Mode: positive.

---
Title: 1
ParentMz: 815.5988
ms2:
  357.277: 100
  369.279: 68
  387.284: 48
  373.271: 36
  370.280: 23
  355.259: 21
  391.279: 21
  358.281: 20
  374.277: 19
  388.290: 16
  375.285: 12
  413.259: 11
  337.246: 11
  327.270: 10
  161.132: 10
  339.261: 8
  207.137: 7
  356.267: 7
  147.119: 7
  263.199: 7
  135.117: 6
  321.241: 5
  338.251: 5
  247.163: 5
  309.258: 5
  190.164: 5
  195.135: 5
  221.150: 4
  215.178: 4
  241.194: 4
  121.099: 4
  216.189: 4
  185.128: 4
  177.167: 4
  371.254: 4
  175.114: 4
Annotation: Small ions: 161.132 C12H17+, 135.117 C10H15+. Retention 5.7 min.

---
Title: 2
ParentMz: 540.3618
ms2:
  184.073: 100  # C5H15NO4P+
  185.076: 21
  104.109: 18
  227.182: 9
  205.087: 8
  95.086: 8  # C7H11+
  127.114: 7
  540.370: 6  # precursor
  411.251: 6  # C19H40O7P+
  225.119: 6
  321.256: 5  # C17H38O3P+
  431.252: 5
  86.103: 5
  245.164: 5
  507.569: 5
  537.314: 5
  118.055: 5
  321.158: 5
  166.085: 5
  154.119: 4
  161.124: 4
  363.249: 4
  467.272: 4
  359.184: 4  # C14H32O8P+
  441.325: 4
  256.035: 4
  362.268: 4
  452.202: 4
  191.101: 4
  211.124: 4
  322.276: 4
  437.269: 4
  228.236: 4
  419.141: 4
  521.350: 4
  522.352: 4
Annotation: Best ion formula, uncertain: C26H55NO8P+. Retention 5.8 min.

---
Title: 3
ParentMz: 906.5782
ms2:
  516.303: 100  # C30H45O5P+•
  517.307: 28
  457.229: 18
  184.072: 17
  520.337: 15  # C26H51NO7P+
  104.108: 9  # C5H14NO+
Annotation: Best ion formula, uncertain: C50H85NO11P+. Retention 6.3 min.

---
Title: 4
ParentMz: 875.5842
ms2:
  438.296: 100
  544.334: 30
  439.296: 24
  545.340: 11
  420.288: 9
  266.285: 9  # C18H36N+
  284.293: 9
  104.107: 8  # C5H14NO+
  485.260: 6
  198.053: 4
  522.357: 3
  267.285: 3
  421.290: 3
Annotation: Best ion formula, uncertain: C42H89N2O12P2+. Retention 6.8 min.

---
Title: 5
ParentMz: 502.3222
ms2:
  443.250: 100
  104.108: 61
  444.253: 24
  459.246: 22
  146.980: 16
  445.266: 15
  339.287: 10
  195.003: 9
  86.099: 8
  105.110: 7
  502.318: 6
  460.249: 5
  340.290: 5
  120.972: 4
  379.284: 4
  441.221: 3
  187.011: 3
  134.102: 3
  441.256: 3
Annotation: Best ion formula, uncertain: C24H50NNaO6P+. Retention 6.8 min.

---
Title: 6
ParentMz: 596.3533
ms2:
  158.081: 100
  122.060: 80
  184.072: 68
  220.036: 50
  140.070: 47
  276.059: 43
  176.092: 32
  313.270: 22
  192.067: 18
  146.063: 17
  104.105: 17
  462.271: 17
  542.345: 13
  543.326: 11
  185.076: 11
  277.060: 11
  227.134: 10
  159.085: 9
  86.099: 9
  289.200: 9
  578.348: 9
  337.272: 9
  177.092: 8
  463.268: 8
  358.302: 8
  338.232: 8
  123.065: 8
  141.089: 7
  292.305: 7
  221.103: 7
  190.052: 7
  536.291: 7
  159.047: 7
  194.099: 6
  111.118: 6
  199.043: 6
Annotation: Small ions: 122.060 C7H8NO+, 111.118 C8H15+. Retention 6.8 min.

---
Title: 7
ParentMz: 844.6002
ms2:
  546.352: 100
  547.353: 31
  487.277: 29
  146.981: 6
  548.350: 6
  488.274: 5
  341.304: 4  # C21H41O3+
Annotation: Best ion formula, uncertain: C46H87NO10P+. The call may need more than this one scan. Retention 7.1 min.

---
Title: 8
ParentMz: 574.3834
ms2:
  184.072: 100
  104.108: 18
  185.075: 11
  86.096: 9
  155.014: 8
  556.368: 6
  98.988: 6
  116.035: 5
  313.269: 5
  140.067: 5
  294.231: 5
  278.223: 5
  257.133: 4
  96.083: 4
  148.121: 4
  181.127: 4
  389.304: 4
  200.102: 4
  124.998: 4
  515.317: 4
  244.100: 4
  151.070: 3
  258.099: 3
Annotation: Best ion formula, uncertain: C30H57NO7P+. A better scan would help confirm this. Retention 7.2 min.

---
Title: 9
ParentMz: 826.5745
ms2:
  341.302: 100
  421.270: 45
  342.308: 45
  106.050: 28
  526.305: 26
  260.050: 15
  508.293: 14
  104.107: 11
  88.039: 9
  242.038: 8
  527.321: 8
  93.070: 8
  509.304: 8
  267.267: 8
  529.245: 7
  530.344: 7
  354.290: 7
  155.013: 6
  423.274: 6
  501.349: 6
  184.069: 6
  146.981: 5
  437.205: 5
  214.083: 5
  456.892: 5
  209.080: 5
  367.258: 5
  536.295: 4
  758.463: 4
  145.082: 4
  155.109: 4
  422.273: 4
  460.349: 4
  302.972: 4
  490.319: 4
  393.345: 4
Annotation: Small ions: 106.050 C3H8NO3+, 104.107 C5H14NO+, 93.070 C7H9+, 88.039 C3H6NO2+. Retention 7.5 min.

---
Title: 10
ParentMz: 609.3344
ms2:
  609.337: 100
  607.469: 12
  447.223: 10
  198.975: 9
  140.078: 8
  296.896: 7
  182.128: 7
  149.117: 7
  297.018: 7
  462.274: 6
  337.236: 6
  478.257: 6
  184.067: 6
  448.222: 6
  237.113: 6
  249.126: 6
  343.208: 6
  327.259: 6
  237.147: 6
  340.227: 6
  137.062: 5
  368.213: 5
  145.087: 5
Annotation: Best ion formula, uncertain: C34H50NaO8+. Another ion of the same compound would help confirm this. Retention 7.7 min.

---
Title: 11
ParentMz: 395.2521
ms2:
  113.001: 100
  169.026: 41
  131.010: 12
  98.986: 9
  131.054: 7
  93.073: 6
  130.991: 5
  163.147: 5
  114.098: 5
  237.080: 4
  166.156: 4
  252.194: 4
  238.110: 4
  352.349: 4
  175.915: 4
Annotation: Tentative formulas, best first: C19H40O6P+ 0.44. Retention 7.8 min.

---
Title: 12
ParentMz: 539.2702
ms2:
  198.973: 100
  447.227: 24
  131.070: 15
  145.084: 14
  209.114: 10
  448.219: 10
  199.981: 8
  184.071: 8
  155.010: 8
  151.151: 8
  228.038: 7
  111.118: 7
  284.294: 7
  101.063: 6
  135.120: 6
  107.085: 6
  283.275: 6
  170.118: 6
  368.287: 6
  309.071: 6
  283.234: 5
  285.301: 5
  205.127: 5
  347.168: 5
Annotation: Small ions: 170.118 C9H16NO2+, 107.085 C8H11+. Retention 7.9 min.

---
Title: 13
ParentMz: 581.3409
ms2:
  145.086: 100  # C7H13O3+
  339.289: 87  # C21H39O3+
  340.288: 28
  155.009: 7
  163.147: 6  # C12H19+
  149.132: 5  # C11H17+
  341.292: 5
  113.060: 5  # C6H9O2+
  97.101: 5  # C7H13+
  135.114: 5
  193.189: 4
  104.112: 4
  151.074: 4
  189.161: 4
  409.347: 4
  475.282: 4
  143.089: 3
  125.095: 3
  215.137: 3
  79.056: 3
  208.046: 3
  335.336: 3
Annotation: Best ion formula, uncertain: C28H54O10P+. Retention 8.4 min.

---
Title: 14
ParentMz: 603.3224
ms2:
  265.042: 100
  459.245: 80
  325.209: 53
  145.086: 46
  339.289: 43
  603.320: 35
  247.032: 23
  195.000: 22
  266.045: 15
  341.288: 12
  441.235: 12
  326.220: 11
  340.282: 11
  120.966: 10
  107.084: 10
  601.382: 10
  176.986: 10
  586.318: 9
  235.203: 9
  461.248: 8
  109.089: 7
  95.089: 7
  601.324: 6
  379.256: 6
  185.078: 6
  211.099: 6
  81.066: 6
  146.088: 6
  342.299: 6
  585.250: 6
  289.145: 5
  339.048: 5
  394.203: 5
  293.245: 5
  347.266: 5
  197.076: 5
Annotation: Best ion formula, uncertain: C28H53NaO10P+. Retention 8.5 min.

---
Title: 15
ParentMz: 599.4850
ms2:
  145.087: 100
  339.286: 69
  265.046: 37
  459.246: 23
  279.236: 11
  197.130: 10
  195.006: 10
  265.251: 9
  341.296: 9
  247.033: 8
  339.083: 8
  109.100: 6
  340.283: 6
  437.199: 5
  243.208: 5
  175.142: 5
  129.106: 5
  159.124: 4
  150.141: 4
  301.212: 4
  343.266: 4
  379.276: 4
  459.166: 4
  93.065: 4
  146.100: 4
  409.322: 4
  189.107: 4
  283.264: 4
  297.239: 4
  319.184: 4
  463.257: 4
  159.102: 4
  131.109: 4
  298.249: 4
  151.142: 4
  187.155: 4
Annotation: Best ion formula, uncertain: C35H67O7+. Another ion of the same compound would help confirm this. Retention 8.5 min.

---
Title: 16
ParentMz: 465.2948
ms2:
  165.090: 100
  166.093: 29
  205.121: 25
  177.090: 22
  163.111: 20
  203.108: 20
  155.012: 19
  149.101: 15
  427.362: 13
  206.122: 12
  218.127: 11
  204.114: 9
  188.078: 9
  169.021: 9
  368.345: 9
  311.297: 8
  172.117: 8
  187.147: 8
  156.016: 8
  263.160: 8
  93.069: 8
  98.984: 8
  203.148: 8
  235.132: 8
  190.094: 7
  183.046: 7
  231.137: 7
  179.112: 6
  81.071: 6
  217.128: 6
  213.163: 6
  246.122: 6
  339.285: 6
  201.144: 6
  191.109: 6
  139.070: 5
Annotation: Best ion formula, uncertain: C23H46O7P+. A better scan would help confirm this. Retention 8.6 min.

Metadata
Sample origin: Mus musculus
Mass spectrometer: maXis 4G
Study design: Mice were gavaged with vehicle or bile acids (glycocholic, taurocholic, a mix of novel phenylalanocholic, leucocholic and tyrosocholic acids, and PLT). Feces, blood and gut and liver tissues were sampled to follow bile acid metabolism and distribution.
This injection: material: caecum; extract: methanol-water (7:3); treatment: vehicle
Dataset: Bile acids gavage experiment
Tags: bile acids, mice
